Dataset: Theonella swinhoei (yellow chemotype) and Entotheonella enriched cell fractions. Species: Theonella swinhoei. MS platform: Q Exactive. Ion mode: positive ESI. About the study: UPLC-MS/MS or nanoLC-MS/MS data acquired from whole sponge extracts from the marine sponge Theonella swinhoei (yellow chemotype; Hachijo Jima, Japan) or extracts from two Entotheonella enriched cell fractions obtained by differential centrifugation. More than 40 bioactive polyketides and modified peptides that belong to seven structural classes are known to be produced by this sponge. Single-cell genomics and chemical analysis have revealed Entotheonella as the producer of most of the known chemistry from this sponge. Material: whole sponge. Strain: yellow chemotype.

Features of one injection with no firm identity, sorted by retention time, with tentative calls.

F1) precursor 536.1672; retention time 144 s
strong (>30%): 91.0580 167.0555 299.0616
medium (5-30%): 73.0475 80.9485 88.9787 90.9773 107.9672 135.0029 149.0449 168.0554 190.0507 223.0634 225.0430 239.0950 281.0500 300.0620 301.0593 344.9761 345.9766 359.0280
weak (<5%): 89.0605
Reads as siloxane background ion.

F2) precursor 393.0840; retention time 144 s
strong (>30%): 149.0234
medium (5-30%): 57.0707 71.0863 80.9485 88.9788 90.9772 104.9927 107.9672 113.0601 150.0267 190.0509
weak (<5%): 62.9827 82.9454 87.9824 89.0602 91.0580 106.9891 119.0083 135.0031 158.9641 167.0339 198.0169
By mass alone: 113.0601 C6H9O2+, 71.0863 C5H11+.

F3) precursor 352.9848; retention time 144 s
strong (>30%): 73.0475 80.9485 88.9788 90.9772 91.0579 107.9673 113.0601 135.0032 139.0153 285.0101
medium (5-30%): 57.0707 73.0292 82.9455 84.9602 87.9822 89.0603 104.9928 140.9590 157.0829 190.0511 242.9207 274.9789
By mass alone: 113.0601 C6H9O2+, 89.0603 C4H9O2+, 73.0292 C3H5O2+, 57.0707 C4H9+.

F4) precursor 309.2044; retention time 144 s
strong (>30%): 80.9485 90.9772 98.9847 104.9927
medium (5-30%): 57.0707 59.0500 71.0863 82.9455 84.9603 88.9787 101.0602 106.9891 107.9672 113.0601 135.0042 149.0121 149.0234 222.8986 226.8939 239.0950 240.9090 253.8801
By mass alone: 113.0601 C6H9O2+, 101.0602 C5H9O2+, 71.0863 C5H11+, 59.0500 C3H7O+.

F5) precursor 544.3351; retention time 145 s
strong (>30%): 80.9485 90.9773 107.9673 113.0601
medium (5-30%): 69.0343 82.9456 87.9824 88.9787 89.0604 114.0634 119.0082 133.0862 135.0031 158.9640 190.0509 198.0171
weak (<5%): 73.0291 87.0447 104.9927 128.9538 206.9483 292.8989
By mass alone: 113.0601 C6H9O2+, 89.0604 C4H9O2+, 69.0343 C4H5O+. Often a marker: 89.0604 (polyethylene glycol unit); isomers are possible.

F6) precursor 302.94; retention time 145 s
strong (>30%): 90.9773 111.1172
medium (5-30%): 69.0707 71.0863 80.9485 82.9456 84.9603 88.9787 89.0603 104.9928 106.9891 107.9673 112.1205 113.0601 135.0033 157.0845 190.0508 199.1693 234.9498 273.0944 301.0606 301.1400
By mass alone: 89.0603 C4H9O2+, 71.0863 C5H11+, 69.0707 C5H9+.

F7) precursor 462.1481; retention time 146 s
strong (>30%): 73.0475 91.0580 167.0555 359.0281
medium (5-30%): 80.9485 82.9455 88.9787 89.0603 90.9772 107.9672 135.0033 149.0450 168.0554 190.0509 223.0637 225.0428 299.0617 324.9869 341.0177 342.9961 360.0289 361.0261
Reads as siloxane background ion.

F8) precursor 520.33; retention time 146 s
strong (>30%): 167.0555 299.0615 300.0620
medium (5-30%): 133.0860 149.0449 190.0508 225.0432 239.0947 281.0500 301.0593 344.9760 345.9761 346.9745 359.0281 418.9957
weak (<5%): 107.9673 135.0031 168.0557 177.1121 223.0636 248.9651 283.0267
Reads as siloxane background ion.

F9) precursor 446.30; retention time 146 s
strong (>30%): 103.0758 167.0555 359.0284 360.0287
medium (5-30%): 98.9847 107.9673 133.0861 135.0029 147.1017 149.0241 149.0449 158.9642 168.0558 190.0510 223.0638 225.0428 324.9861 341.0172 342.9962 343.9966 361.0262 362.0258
Reads as siloxane background ion.

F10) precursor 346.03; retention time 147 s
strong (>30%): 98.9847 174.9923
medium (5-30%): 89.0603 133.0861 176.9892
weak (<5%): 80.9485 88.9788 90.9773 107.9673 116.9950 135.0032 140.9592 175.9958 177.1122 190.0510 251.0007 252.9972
By mass alone: 89.0603 C4H9O2+.

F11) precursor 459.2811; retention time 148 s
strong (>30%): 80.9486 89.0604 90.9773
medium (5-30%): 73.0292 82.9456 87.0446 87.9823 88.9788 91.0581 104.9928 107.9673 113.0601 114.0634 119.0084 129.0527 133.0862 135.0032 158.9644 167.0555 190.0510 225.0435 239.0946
By mass alone: 113.0601 C6H9O2+, 89.0604 C4H9O2+, 87.0446 C4H7O2+, 73.0292 C3H5O2+. Often a marker: 89.0604 (polyethylene glycol unit); isomers are possible.

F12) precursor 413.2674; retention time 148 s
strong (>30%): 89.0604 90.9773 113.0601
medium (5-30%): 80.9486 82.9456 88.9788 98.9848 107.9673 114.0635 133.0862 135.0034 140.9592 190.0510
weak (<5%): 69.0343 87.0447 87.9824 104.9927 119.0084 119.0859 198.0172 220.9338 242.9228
By mass alone: 113.0601 C6H9O2+, 89.0604 C4H9O2+. Often a marker: 89.0604 (polyethylene glycol unit); isomers are possible.

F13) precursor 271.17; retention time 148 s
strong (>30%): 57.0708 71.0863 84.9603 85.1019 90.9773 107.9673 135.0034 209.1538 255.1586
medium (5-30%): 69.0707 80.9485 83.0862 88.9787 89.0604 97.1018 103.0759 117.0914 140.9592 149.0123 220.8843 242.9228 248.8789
By mass alone: 97.1018 C7H13+, 89.0604 C4H9O2+, 85.1019 C6H13+, 83.0862 C6H11+, 71.0863 C5H11+, 69.0707 C5H9+.

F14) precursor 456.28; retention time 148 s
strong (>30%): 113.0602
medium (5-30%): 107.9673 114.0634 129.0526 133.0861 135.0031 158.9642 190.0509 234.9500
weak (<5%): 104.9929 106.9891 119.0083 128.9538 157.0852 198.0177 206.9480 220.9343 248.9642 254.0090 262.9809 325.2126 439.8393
By mass alone: 113.0602 C6H9O2+.

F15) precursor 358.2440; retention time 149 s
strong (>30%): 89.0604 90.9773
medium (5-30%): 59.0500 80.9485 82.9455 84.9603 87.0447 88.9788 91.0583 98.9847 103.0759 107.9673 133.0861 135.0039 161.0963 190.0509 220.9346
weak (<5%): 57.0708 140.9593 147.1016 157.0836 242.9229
By mass alone: 103.0759 C5H11O2+, 89.0604 C4H9O2+, 87.0447 C4H7O2+. Often a marker: 89.0604 (polyethylene glycol unit); isomers are possible.

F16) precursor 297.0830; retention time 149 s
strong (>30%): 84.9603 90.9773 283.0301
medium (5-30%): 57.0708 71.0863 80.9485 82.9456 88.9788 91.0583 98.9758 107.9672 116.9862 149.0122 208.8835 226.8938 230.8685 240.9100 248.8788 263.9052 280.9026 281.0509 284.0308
By mass alone: 71.0863 C5H11+.

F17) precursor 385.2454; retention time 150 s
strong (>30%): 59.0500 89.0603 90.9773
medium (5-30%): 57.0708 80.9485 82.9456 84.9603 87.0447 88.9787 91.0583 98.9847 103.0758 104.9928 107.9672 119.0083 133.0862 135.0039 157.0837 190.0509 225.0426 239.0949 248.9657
By mass alone: 103.0758 C5H11O2+, 89.0603 C4H9O2+, 87.0447 C4H7O2+, 59.0500 C3H7O+. Often a marker: 89.0603 (polyethylene glycol unit); isomers are possible.

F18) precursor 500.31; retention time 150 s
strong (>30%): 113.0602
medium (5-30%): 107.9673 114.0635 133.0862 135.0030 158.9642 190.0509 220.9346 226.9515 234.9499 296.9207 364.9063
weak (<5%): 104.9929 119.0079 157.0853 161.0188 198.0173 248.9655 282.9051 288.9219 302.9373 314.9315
By mass alone: 113.0602 C6H9O2+.

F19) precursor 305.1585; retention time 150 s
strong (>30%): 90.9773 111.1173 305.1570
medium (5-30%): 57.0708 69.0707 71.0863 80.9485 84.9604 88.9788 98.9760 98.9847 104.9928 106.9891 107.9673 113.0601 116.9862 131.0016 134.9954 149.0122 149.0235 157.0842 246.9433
By mass alone: 113.0601 C6H9O2+, 111.1173 C8H15+, 71.0863 C5H11+, 69.0707 C5H9+.

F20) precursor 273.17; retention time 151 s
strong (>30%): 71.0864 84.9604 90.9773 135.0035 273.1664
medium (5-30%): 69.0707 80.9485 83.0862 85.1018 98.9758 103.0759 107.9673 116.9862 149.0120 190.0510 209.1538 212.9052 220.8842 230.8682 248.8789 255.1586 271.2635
By mass alone: 103.0759 C5H11O2+, 85.1018 C6H13+, 83.0862 C6H11+, 71.0864 C5H11+, 69.0707 C5H9+.

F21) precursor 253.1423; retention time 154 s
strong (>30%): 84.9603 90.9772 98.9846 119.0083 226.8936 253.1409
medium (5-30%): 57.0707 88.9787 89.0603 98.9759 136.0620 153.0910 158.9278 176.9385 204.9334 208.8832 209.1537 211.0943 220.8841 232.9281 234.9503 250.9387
By mass alone: 136.0620 C5H6N5+, 89.0603 C4H9O2+. Often a marker: 136.0620 (protonated adenine), 89.0603 (polyethylene glycol unit); isomers are possible.

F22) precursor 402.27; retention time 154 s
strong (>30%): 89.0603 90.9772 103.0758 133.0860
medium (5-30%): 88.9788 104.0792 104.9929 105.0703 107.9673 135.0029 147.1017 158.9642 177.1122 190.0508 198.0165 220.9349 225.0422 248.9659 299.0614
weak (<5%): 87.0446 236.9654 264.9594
By mass alone: 105.0703 C8H9+, 103.0758 C5H11O2+, 89.0603 C4H9O2+. Often a marker: 89.0603 (polyethylene glycol unit); isomers are possible.
